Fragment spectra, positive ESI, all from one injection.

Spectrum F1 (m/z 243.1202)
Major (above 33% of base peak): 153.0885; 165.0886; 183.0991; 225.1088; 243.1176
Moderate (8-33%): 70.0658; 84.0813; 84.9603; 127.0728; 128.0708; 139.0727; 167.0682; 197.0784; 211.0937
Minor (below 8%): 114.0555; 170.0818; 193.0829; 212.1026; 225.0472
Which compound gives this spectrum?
Neutral losses: CH4O to 211.0937, C2H6O to 197.0784, C2H4O2 to 183.0991. Formula: undetermined. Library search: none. Observed at 1.9 min.

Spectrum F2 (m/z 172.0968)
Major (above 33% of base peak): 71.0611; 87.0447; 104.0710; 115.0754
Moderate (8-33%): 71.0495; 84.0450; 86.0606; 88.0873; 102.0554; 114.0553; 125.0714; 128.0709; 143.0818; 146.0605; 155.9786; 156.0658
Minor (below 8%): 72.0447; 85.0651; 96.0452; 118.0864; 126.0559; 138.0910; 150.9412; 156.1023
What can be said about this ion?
Ion C8H14NO3+, likely [M+H]+ of C8H13NO3; structure open. Estimated probability 0.87. Observed at 2.0 min.
Peak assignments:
  m/z 71.0495 C4H7O+ (C4H7NO2 lost)
  m/z 72.0447 C3H6NO+ (C5H8O2 lost)
  m/z 84.0450 C4H6NO+ (C4H8O2 lost)
  m/z 85.0651 C5H9O+ (C3H5NO2 lost)
  m/z 86.0606 C4H8NO+ (C4H6O2 lost)
  m/z 87.0447 C4H7O2+ (C4H7NO lost)
  m/z 96.0452 C5H6NO+ (C3H8O2 lost)
  m/z 102.0554 C4H8NO2+ (C4H6O lost)
  m/z 104.0710 C4H10NO2+ (C4H4O lost)
  m/z 114.0553 C5H8NO2+ (C3H6O lost)
  m/z 115.0754 C6H11O2+ (C2H3NO lost)
  m/z 118.0864 C5H12NO2+ (C3H2O lost)
  m/z 126.0559 C6H8NO2+ (C2H6O lost)
  m/z 128.0709 C6H10NO2+ (C2H4O lost)
  m/z 156.0658 C7H10NO3+ (CH4 lost)

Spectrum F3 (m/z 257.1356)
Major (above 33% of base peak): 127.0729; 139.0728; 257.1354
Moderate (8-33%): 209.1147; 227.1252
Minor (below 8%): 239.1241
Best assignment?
Ion formula probably C9H17N6O3+. Estimated probability 0.64. Observed at 1.9 min.
Peak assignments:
  m/z 209.1147 C8H13N6O+ (CH4O2 lost)
  m/z 227.1252 C8H15N6O2+ (CH2O lost)
  m/z 257.1354 C9H17N6O3+ (precursor)

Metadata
The study covers: Fungi, Bacteria, Eukaryota
Preparation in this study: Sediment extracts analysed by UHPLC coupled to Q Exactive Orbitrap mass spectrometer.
Study design: Ocean sediments from the Arctic and the Gulf of Maine were profiled by untargeted metabolomics. The runs are single environmental samples with no treatment groups.
This injection: method: UHPLC Q Exactive Orbitrap; material: ocean sediment
Project: Ocean Sediments
